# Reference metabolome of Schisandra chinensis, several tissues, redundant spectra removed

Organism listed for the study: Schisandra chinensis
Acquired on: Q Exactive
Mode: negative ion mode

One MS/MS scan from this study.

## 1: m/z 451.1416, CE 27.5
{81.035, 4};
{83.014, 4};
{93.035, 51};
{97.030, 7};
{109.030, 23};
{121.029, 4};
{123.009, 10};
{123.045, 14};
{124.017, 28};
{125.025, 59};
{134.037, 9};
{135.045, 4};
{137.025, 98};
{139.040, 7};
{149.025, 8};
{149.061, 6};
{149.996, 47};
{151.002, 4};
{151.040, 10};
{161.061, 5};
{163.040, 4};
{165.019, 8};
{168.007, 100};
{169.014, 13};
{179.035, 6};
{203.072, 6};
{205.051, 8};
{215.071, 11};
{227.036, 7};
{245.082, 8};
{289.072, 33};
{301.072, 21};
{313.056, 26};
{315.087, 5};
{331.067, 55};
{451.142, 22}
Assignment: Small ions: 165.019 C8H5O4-, 139.040 C7H7O3-, 125.025 C6H5O3-, 123.045 C7H7O2-, 109.030 C6H5O2-, 97.030 C5H5O2-, 93.035 C6H5O-.
